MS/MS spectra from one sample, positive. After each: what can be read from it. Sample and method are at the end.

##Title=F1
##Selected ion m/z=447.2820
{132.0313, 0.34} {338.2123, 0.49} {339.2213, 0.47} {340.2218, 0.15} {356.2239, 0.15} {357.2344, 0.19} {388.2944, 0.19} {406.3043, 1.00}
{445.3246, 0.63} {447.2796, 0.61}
Unassigned. RT = 6.3 min

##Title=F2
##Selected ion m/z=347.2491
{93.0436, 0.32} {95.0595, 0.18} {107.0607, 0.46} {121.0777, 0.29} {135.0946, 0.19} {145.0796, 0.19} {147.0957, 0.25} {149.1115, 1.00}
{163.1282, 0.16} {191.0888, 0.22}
Small ions: 107.0607 C6H7N2+. RT = 6.3 min

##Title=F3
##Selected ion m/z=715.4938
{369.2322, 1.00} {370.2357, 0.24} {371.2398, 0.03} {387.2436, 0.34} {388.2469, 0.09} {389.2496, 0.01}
Tentative composition C44H68NaO6+. Some main peaks are unassigned, so the spectrum may be mixed. RT = 6.3 min

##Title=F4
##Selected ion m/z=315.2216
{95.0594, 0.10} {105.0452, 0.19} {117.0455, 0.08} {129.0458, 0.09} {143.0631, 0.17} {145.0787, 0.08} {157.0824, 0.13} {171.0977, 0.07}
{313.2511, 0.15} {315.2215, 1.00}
Small ions: 105.0452 C6H5N2+. RT = 6.4 min

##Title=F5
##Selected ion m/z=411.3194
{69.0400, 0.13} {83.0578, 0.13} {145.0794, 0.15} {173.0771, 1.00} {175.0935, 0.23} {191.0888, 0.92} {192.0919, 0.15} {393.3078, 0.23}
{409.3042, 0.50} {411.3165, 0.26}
Neutral losses: H2O to 393.3078. RT = 6.4 min

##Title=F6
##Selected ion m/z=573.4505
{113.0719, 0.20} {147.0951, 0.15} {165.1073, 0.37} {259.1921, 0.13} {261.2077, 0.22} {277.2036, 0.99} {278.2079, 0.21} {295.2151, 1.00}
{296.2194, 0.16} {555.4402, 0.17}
Neutral losses: H2O to 555.4402. RT = 6.5 min

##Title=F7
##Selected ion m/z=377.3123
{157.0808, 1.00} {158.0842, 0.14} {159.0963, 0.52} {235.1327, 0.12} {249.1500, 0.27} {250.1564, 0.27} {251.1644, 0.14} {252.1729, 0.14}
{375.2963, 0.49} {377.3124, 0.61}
Unassigned. RT = 6.5 min

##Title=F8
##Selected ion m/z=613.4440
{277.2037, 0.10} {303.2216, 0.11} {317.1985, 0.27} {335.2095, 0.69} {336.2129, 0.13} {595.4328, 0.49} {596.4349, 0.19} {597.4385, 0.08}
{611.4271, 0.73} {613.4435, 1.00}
Tentative composition C38H61O6+. A better scan would help confirm this. RT = 6.5 min

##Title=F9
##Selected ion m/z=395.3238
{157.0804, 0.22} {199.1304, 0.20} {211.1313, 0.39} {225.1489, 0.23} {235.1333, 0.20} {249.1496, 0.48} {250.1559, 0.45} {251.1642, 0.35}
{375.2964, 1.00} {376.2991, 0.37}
Unknown. RT = 6.6 min

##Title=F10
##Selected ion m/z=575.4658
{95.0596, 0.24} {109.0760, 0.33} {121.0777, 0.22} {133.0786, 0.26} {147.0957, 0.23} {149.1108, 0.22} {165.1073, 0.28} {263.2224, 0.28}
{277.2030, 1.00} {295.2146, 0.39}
Small ions: 109.0760 C6H9N2+, 95.0596 C5H7N2+. RT = 6.7 min

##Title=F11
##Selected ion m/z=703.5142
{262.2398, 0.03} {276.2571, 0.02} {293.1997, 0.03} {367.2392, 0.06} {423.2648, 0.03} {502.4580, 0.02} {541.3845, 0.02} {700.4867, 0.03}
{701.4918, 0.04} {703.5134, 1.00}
Unassigned. RT = 6.7 min

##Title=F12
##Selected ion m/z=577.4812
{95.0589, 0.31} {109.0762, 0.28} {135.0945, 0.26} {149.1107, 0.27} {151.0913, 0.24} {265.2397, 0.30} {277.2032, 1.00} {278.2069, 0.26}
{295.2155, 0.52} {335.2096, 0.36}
Small ions: 109.0762 C6H9N2+. RT = 6.8 min

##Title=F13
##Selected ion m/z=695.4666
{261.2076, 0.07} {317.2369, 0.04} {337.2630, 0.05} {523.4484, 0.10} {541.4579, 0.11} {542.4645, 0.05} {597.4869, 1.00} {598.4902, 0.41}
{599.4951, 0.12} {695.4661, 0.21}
Tentative composition C39H68O8P+. (p = 0.60). RT = 6.9 min.
Fragment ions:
  597.4869 C39H65O4+
  695.4661 C39H68O8P+ (precursor)

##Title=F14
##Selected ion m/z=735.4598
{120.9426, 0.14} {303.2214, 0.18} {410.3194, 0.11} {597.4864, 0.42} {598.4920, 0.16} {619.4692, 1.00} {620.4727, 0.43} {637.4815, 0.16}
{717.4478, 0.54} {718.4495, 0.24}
Tentative composition C39H69NaO9P+. A better scan would help confirm this. RT = 6.9 min

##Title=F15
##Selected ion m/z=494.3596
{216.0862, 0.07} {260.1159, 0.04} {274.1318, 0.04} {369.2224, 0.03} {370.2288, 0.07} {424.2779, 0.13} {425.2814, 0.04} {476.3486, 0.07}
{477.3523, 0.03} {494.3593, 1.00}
Neutral losses: H2O to 476.3486. RT = 7.0 min

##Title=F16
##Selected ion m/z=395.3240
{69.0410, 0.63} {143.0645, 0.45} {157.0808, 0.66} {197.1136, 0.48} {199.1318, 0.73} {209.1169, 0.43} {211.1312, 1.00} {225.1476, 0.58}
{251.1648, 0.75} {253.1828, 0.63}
Unknown. RT = 7.0 min

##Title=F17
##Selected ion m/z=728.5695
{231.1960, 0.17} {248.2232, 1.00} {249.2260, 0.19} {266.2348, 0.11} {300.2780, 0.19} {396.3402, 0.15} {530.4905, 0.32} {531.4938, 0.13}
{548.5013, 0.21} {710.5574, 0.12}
Probably HexCer 35:2;O3, C41H77NO9, as [M+H]+. (p = 0.76). RT = 7.1 min.
Fragment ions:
  231.1960 C13H27O3+
  248.2232 C13H30NO3+
  396.3402 C28H44O+•
  548.5013 C35H66NO3+
  710.5574 C41H76NO8+

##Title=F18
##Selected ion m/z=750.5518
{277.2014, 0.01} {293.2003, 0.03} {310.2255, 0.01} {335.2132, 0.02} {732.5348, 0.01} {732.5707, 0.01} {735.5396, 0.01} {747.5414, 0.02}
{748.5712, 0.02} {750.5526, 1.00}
Tentative composition C41H77NNaO9+. A better scan would help confirm this. RT = 7.1 min

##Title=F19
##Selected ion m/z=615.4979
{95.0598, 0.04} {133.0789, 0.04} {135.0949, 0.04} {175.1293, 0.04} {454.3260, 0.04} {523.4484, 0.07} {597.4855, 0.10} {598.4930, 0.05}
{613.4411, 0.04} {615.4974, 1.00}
Neutral losses: H2O to 597.4855. Small ions: 95.0598 C5H7N2+. RT = 7.2 min

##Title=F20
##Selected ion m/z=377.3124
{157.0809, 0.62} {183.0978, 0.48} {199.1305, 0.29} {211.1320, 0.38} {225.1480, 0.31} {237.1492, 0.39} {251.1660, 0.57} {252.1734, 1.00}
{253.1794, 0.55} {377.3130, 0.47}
Unknown. RT = 7.2 min

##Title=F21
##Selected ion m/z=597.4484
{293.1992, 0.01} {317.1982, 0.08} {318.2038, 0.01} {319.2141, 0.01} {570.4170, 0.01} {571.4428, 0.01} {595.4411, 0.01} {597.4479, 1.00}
Tentative formulas, best first: C33H61N2O7+ (80% of fragment height). RT = 7.3 min

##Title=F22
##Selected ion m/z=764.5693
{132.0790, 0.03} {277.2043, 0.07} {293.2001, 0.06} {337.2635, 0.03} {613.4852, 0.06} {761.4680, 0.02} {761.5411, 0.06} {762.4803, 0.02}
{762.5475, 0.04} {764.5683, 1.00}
Tentative composition C42H79NNaO9+. Another ion of the same compound would help confirm this. RT = 7.4 min

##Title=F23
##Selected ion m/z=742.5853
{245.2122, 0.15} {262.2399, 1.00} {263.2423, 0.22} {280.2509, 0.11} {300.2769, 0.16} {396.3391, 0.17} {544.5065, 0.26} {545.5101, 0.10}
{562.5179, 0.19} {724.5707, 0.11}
Tentative composition C42H80NO9+. RT = 7.4 min

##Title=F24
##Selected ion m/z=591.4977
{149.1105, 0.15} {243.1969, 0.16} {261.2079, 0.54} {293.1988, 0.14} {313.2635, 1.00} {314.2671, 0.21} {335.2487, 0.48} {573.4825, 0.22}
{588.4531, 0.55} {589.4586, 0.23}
Unassigned. RT = 7.5 min

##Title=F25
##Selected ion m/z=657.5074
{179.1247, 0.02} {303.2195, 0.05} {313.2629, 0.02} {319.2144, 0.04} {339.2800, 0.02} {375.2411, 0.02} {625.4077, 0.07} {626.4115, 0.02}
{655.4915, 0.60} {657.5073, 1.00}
Tentative formulas, best first: C36H69N2O8+ (73% of fragment height). RT = 7.5 min

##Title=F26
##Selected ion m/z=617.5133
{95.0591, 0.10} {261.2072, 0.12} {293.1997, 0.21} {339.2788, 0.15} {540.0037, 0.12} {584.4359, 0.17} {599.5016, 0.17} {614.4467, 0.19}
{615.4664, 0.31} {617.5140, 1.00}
Neutral losses: H2O to 599.5016. RT = 7.5 min

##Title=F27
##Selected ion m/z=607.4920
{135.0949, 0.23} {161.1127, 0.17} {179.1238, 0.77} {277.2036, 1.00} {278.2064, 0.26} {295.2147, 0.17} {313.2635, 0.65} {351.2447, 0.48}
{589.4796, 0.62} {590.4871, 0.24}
Neutral losses: H2O to 589.4796. RT = 7.5 min

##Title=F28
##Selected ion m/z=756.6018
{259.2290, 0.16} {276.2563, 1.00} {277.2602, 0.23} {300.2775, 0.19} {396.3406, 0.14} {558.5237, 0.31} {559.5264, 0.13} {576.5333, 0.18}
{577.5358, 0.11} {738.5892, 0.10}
Tentative composition C43H82NO9+. A better scan would help confirm this. Some main peaks are unassigned, so the spectrum may be mixed. RT = 7.6 min

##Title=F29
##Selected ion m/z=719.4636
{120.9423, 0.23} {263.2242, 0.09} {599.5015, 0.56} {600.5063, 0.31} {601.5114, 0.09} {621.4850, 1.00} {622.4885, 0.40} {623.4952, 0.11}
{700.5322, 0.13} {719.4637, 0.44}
Tentative composition C39H69NaO8P+. (p = 0.51). RT = 8.1 min.
Fragment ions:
  599.5015 C37H68NaO4+
  621.4850 C39H66NaO4+
  719.4637 C39H69NaO8P+ (precursor)

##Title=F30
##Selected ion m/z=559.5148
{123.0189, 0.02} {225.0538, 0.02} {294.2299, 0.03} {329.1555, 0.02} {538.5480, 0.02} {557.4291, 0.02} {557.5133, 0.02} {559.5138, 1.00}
Reads as inorganic or metal-containing ion. A better scan would help confirm this. (p = 0.69). RT = 8.8 min

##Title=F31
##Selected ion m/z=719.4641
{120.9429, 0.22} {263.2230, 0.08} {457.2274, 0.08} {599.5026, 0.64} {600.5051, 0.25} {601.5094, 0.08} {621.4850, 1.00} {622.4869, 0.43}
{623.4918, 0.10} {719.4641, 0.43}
A weak lead: PA 36:4, C39H69O8P, [M+Na]+. (p = 0.51). RT = 9.0 min.
Fragment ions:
  263.2230 C14H31O4+
  599.5026 C37H68NaO4+
  621.4850 C39H66NaO4+
  719.4641 C39H69NaO8P+ (precursor)

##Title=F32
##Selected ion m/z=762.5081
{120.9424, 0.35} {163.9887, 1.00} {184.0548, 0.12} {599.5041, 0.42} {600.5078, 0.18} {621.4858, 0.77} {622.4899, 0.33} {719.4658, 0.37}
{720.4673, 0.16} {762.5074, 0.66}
Probably PE 36:4, C41H74NO8P, as [M+Na]+. Another ion of the same compound would help confirm this. (p = 0.84). RT = 9.3 min.
Fragment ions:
  719.4658 C39H69NaO8P+
  762.5074 C41H74NNaO8P+ (precursor)

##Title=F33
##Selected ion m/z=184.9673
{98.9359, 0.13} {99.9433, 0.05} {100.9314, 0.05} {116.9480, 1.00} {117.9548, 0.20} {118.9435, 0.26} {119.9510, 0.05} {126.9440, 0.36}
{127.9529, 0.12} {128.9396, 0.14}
Reads as inorganic or metal-containing ion. (p = 0.80). RT = 9.4 min

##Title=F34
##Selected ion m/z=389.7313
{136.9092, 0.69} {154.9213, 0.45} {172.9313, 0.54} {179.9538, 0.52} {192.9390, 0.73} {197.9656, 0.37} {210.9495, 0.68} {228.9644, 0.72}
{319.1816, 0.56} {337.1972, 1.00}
Reads as inorganic or metal-containing ion. (p = 0.80). RT = 9.4 min

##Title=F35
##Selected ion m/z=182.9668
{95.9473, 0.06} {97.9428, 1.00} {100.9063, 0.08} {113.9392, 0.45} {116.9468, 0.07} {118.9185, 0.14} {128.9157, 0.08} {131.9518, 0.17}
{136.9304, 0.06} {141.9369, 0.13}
Reads as inorganic or metal-containing ion. (p = 0.80). RT = 9.7 min

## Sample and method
Organism or sample type: Ramariopsis kunzei
MS platform: impact HD
Study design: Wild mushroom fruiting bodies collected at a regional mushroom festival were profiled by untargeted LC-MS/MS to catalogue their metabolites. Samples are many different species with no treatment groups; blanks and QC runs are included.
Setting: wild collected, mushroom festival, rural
Material: mushroom fruiting body tissue
Extract: methanol
Study: Mount Pisgah Mushrooms 2019 Samples
